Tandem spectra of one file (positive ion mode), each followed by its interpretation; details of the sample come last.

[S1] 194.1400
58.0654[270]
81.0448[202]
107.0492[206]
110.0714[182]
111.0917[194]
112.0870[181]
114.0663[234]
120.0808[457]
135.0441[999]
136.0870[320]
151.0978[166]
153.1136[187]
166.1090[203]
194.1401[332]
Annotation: Ion formula probably C9H16N5+. (p = 0.83). Eluted at 4.2 min.
Peak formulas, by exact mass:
58.0654: C3H8N+
81.0448: C4H5N2+
110.0714: C5H8N3+ (loss of C4H8N2)
111.0917: C6H11N2+ (loss of C3H5N3)
112.0870: C5H10N3+ (loss of C4H6N2)
136.0870: C7H10N3+ (loss of C2H6N2)
151.0978: C7H11N4+ (loss of C2H5N)
153.1136: C7H13N4+ (loss of C2H3N)
166.1090: C7H12N5+ (loss of C2H4)
194.1401: precursor

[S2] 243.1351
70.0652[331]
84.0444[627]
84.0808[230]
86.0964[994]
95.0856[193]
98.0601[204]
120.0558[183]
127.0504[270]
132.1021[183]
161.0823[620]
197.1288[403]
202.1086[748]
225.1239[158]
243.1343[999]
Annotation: Ion formula C12H15N6+; adduct and structure open. Another ion of the same compound would help confirm this. Eluted at 4.2 min.

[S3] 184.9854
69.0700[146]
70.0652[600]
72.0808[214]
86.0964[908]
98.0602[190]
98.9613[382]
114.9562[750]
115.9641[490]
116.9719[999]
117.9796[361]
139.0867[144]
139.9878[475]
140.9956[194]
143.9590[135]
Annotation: Reads as inorganic or metal-containing ion. (p = 0.80). Eluted at 4.3 min.

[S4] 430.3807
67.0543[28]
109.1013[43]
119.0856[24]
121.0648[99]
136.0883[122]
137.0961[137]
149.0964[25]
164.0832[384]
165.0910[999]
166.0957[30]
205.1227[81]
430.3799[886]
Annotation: By mass alone: 137.0961 C9H13O+, 121.0648 C8H9O+. Tentative formulas, best first: C25H53NO2P+, score 0.19. Eluted at 4.2 min.

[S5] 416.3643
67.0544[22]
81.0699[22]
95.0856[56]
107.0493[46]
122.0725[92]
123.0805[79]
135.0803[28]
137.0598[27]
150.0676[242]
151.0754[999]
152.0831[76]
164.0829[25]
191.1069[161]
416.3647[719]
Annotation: By mass alone: 123.0805 C8H11O+, 95.0856 C7H11+. Eluted at 4.1 min.

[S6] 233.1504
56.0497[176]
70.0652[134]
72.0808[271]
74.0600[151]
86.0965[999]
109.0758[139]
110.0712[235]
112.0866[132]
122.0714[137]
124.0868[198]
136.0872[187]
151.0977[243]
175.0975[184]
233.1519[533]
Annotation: By mass alone: 151.0977 C7H11N4+, 136.0872 C7H10N3+, 124.0868 C6H10N3+, 122.0714 C6H8N3+, 112.0866 C5H10N3+, 110.0712 C5H8N3+, 86.0965 C5H12N+, 74.0600 C3H8NO+, 72.0808 C4H10N+, 70.0652 C4H8N+, 56.0497 C3H6N+. Often a marker: 110.0712 (histidine immonium), 86.0965 (leucine or isoleucine immonium); isomers are possible. Tentative formulas, best first: C11H17N6+, score 0.42. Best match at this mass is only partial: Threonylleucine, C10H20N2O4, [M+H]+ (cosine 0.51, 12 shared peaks). Eluted at 4.2 min.

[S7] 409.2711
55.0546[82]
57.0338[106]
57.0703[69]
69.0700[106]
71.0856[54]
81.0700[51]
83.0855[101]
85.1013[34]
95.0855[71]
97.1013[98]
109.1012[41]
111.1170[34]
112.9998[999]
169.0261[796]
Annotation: Likely formula C20H41O6P ([M+H]+, ion C20H42O6P+). (p = 0.90). Eluted at 4.2 min.
Peak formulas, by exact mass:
55.0546: C4H7+
57.0338: C3H5O+
57.0703: C4H9+
69.0700: C5H9+
71.0856: C5H11+
81.0700: C6H9+
83.0855: C6H11+
95.0855: C7H11+
97.1013: C7H13+
109.1012: C8H13+
112.9998: CH6O4P+
169.0261: C4H10O5P+
Chance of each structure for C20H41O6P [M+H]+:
CCCCCCCCCCCCCCCC1OCC(COP(=O)(O)OC)O1 (in silico) (19%)
something else (81%)

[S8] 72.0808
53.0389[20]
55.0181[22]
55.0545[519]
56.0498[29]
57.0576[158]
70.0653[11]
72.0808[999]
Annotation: Ion formula C4H10N+; adduct and structure open. May be an in-source fragment. (p = 1.00). Eluted at 4.3 min.
Peak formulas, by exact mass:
55.0545: C4H7+ (loss of NH3)
56.0498: C3H6N+ (loss of CH4)
72.0808: precursor

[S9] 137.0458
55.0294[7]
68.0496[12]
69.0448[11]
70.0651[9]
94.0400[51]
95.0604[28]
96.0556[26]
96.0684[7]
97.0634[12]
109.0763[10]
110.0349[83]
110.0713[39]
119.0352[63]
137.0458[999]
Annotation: Likely formula C5H4N4O ([M+H]+, ion C5H5N4O+). (p = 0.89). Eluted at 4.2 min.
Peak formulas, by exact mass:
55.0294: C2H3N2+ (loss of C3H2N2O)
69.0448: C3H5N2+ (loss of C2N2O)
94.0400: C4H4N3+ (loss of HNCO)
110.0349: C4H4N3O+ (loss of HCN)
119.0352: C5H3N4+ (loss of H2O)
137.0458: precursor
Chance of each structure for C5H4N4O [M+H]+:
Hypoxanthine, Oc1ncnc2nc[nH]c12 (23%)
Allopurinol, Oc1ncnc2n[nH]cc12 (10%)
3-hydroxyimidazo[4,5-b]pyrazine, On1cnc2nccnc21 (9%)
something else (58%)

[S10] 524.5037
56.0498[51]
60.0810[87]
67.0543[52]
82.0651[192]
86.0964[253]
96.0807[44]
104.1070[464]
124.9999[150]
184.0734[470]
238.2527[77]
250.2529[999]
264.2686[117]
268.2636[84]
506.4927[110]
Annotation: Mass differences fit H2O to 506.4927. By mass alone: 104.1070 C5H14NO+, 86.0964 C5H12N+, 82.0651 C5H8N+, 67.0543 C5H7+, 60.0810 C3H10N+, 56.0498 C3H6N+. Often a marker: 104.1070 (choline); isomers are possible. Eluted at 4.1 min.

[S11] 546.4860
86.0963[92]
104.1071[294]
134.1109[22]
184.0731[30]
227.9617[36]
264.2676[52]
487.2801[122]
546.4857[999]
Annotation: Probably Cer 33:1;O2, C33H65NO3, as [M+Na]+. Another ion of the same compound would help confirm this. (p = 0.80). Eluted at 4.2 min.
Peak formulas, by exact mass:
86.0963: C5H12N+
104.1071: C5H14NO+
264.2676: C18H34N+
546.4857: precursor

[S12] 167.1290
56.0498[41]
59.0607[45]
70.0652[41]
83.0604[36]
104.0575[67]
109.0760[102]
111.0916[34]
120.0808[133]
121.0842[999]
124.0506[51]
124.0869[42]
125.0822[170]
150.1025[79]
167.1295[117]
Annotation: Ion formula C8H15N4+; adduct and structure open. Some main peaks are unassigned, so the spectrum may be mixed. Eluted at 4.1 min.

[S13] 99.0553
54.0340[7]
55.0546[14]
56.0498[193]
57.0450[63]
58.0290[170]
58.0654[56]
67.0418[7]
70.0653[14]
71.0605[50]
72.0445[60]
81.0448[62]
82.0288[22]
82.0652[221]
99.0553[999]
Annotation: Ion formula C4H7N2O+; adduct and structure open. (p = 1.00). Eluted at 4.2 min.
Peak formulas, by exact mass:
56.0498: C3H6N+ (loss of HNCO)
57.0450: C2H5N2+ (loss of C2H2O)
58.0290: C2H4NO+ (loss of C2H3N)
71.0605: C3H7N2+ (loss of CO)
72.0445: C3H6NO+ (loss of HCN)
81.0448: C4H5N2+ (loss of H2O)
82.0288: C4H4NO+ (loss of NH3)
99.0553: precursor

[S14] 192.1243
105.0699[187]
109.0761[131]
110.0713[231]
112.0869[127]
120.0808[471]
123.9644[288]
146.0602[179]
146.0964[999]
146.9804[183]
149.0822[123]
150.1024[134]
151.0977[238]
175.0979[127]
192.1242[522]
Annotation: Ion formula probably C9H14N5+. (p = 0.57). Eluted at 4.2 min.
Peak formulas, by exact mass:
109.0761: C6H9N2+ (loss of C3H5N3)
110.0713: C5H8N3+ (loss of C4H6N2)
112.0869: C5H10N3+ (loss of C4H4N2)
149.0822: C7H9N4+ (loss of C2H5N)
150.1024: C8H12N3+ (loss of CH2N2)
151.0977: C7H11N4+ (loss of C2H3N)
175.0979: C9H11N4+ (loss of NH3)
192.1242: precursor

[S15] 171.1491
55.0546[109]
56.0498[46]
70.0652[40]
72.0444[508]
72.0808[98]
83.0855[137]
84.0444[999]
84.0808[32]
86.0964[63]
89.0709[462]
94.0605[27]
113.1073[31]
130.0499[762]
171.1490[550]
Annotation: Ion formula probably C9H19N2O+. (p = 0.57). Eluted at 4.1 min.
Peak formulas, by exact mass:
55.0546: C4H7+
56.0498: C3H6N+
72.0444: C3H6NO+ (loss of C6H13N)
72.0808: C4H10N+ (loss of C5H9NO)
83.0855: C6H11+ (loss of C3H8N2O)
84.0444: C4H6NO+ (loss of C5H13N)
86.0964: C5H12N+ (loss of C4H7NO)
89.0709: C3H9N2O+ (loss of C6H10)
171.1490: precursor

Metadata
Sample origin: Mus musculus
Acquired on: Q Exactive
Material: small intestine tissue
Distance from anus: 50 cm
Setting: duodenum
Time: 12 days post infection
Method: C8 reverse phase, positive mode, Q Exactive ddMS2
Treatment: Trypanosoma cruzi infection
Health: Chagas disease
Project: Mice GIMap Small-Intestine Positive
